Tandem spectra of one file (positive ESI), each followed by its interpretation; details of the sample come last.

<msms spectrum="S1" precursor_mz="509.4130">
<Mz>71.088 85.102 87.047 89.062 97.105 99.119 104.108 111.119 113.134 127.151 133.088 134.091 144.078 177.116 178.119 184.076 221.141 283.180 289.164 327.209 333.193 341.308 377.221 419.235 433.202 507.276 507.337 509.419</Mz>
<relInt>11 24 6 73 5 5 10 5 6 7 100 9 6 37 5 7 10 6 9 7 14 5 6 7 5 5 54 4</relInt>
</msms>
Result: By mass alone: 113.134 C8H17+, 104.108 C5H14NO+, 85.102 C6H13+. Formula: undetermined. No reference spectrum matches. Observed at 7.3 min.

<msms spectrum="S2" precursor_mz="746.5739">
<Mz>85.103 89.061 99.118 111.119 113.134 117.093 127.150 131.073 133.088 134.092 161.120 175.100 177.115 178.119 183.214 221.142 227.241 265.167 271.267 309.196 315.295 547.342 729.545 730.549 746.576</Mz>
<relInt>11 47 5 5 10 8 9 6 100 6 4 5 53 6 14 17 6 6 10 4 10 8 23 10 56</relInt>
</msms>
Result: Precursor loses NH3 to 729.545. By mass alone: 127.150 C9H19+, 89.061 C4H9O2+, 85.103 C6H13+. Commonly read as 89.061 (polyethylene glycol unit), though other structures fit. Formula: undetermined. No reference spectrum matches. Observed at 7.3 min.

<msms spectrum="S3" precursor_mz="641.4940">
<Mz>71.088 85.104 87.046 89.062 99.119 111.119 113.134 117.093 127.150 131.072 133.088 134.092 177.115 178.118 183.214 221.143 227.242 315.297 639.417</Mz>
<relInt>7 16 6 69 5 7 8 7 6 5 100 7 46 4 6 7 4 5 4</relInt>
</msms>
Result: By mass alone: 113.134 C8H17+, 87.046 C4H7O2+. Formula: undetermined. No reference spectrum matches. Observed at 7.3 min.

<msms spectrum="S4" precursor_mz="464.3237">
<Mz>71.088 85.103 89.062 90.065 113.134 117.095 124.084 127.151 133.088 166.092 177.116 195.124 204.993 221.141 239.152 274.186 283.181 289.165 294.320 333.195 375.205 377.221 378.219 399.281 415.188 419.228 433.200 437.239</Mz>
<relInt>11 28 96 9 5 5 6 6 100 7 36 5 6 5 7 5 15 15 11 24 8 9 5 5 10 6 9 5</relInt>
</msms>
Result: By mass alone: 113.134 C8H17+, 89.062 C4H9O2+, 85.103 C6H13+. Commonly read as 89.062 (polyethylene glycol unit), though other structures fit. Formula: undetermined. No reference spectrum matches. Observed at 7.4 min.

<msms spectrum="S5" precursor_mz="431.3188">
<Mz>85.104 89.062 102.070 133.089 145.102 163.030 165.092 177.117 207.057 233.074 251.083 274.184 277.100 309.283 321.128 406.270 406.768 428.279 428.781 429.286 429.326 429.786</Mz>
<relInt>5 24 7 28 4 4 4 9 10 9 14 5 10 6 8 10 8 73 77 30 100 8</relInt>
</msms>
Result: Best ion formula, uncertain: C25H44NaO4+. Another ion of the same compound would help confirm this. Some main peaks are unassigned, so the spectrum may be mixed. Observed at 7.4 min.

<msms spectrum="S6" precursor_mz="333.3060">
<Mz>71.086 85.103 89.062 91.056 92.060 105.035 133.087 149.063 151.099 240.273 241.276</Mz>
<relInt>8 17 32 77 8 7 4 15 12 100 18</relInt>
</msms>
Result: By mass alone: 85.103 C6H13+, 71.086 C5H11+. Formula: undetermined. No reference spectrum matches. Observed at 7.5 min.

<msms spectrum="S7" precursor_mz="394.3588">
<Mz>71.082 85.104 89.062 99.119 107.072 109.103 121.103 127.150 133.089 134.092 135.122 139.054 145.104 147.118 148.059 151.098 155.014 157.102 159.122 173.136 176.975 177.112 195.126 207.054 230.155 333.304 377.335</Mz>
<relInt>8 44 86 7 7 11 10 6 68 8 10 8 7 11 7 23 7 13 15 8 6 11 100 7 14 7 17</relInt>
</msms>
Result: Precursor loses NH3 to 377.335. By mass alone: 127.150 C9H19+. Formula: undetermined. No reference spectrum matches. Observed at 7.6 min.

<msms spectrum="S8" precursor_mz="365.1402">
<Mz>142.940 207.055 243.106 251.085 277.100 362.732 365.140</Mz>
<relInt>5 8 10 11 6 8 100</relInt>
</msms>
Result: Best ion formula, uncertain: C20H22NaO5+. A better scan would help confirm this. Observed at 7.7 min.

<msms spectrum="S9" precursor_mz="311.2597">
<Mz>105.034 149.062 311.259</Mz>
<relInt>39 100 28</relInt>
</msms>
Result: Best ion formula, uncertain: C19H35O3+. Another ion of the same compound would help confirm this. Some main peaks are unassigned, so the spectrum may be mixed. Observed at 7.7 min.

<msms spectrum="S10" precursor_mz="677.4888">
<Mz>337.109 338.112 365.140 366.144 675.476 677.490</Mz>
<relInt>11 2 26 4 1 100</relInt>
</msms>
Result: Best ion formula, uncertain: C34H70NaO11+. Another ion of the same compound would help confirm this. Observed at 7.7 min.

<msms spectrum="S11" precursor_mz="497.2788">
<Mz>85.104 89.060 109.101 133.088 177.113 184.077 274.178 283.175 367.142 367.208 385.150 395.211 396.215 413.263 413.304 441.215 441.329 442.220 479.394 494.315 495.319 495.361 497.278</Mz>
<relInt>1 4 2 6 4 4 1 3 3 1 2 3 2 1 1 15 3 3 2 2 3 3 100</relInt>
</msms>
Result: Best ion formula, uncertain: C24H42NaO9+. A better scan would help confirm this. Observed at 7.7 min.
Fragment ions: 89.060 C4H9O2+ | 109.101 C8H13+ | 133.088 C6H13O3+ | 177.113 C8H17O4+ | 283.175 C12H27O7+ | 385.150 C16H26NaO9+ | 395.211 C21H31O7+ | 441.215 C20H34NaO9+ | 497.278 precursor

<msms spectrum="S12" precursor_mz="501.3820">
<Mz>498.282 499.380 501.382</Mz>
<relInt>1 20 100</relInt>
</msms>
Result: Best ion formula, uncertain: C26H54NaO7+. Another ion of the same compound would help confirm this. Observed at 7.8 min.

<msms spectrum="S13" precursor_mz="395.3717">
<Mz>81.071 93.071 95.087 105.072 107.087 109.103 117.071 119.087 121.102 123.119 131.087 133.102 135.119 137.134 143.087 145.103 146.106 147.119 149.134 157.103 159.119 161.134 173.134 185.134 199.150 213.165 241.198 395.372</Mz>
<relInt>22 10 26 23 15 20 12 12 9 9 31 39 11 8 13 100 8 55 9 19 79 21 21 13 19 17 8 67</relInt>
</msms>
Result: Best ion formula, uncertain: C29H47+. Class: Steroids and steroid derivatives. A better scan would help confirm this. Observed at 7.8 min.
Fragment ions: 81.071 C6H9+ | 93.071 C7H9+ | 95.087 C7H11+ | 105.072 C8H9+ | 107.087 C8H11+ | 109.103 C8H13+ | 117.071 C9H9+ | 119.087 C9H11+ | 121.102 C9H13+ | 123.119 C9H15+ | 131.087 C10H11+ | 133.102 C10H13+ | 135.119 C10H15+ | 137.134 C10H17+ | 143.087 C11H11+ | 145.103 C11H13+ | 147.119 C11H15+ | 149.134 C11H17+ | 157.103 C12H13+ | 161.134 C12H17+ | 173.134 C13H17+ | 185.134 C14H17+ | 199.150 C15H19+ | 213.165 C16H21+ | 241.198 C18H25+

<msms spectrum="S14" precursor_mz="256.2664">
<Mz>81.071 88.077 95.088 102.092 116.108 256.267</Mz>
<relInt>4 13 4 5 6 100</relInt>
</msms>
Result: Tentatively Palmitamide, CCCCCCCCCCCCCCCC(N)=O or a related isomer (C16H33NO, [M+H]+). Class: Fatty Acyls. Observed at 7.8 min.
Fragment ions: 81.071 C6H9+ | 88.077 C4H10NO+ | 102.092 C5H12NO+ | 116.108 C6H14NO+
Candidates for C16H33NO [M+H]+, with the chance of each: 32% Palmitamide, CCCCCCCCCCCCCCCC(N)=O | 68% something else

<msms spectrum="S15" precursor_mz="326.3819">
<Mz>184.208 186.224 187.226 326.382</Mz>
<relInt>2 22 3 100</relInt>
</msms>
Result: Tentatively Didecyl-dimethylammonium, CCCCCCCCCC[N+](C)(C)CCCCCCCCCC or a related isomer (C22H48N, [M]+). Class: Organonitrogen compounds. A better scan would help confirm this. Observed at 7.9 min.
Fragment ions: 186.224 C12H28N+ | 326.382 precursor
Candidates for C22H48N [M]+, with the chance of each: 66% Didecyl-dimethylammonium, CCCCCCCCCC[N+](C)(C)CCCCCCCCCC | 34% something else

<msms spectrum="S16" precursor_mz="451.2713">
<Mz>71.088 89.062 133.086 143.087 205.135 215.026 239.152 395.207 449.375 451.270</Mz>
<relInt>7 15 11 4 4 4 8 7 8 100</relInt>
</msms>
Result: Best ion formula, uncertain: C23H40NaO7+. Another ion of the same compound would help confirm this. Observed at 7.9 min.

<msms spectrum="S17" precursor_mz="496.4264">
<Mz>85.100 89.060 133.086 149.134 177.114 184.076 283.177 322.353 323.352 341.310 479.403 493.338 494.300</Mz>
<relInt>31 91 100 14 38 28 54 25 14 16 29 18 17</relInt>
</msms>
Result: C26H58NO7+; most likely C26H54O7 as [M+NH4]+. No structure assigned. A better scan would help confirm this. Observed at 7.9 min.
Fragment ions: 85.100 C6H13+ | 149.134 C11H17+ | 283.177 C12H27O7+
Candidates for C26H54O7 [M+NH4]+, with the chance of each: 28% 3,6,9,12,15,18-Hexaoxadotriacontan-1-ol, CCCCCCCCCCCCCCOCCOCCOCCOCCOCCOCCO | 5% CCCCCCCCCCCCC(C)OCCOCCOCCOCCOCCOCCO (in silico) | 67% something else

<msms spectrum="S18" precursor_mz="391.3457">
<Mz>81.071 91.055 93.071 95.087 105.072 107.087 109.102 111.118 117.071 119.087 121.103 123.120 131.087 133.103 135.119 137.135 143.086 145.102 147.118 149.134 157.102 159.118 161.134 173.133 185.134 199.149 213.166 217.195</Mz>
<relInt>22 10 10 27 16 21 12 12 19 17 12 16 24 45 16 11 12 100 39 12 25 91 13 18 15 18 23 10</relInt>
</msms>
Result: By mass alone: 149.134 C11H17+, 121.103 C9H13+, 111.118 C8H15+, 109.102 C8H13+, 107.087 C8H11+, 95.087 C7H11+, 93.071 C7H9+, 81.071 C6H9+. Formula: undetermined. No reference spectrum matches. Observed at 7.9 min.

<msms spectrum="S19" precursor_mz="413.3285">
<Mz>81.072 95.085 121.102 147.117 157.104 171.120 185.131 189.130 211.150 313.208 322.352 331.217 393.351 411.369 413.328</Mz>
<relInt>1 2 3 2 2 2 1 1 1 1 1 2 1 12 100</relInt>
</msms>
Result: By mass alone: 121.102 C9H13+, 81.072 C6H9+. Formula: undetermined. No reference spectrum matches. Observed at 8.0 min.

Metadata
Organism or sample type: Homo sapiens
Mass spectrometer: maXis
Preparation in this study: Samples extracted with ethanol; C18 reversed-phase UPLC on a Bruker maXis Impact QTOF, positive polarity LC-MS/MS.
Run details: material: feces; clinical group: healthy late preterm infant; method: C18 RP-UPLC maXis Impact positive mode
Tags: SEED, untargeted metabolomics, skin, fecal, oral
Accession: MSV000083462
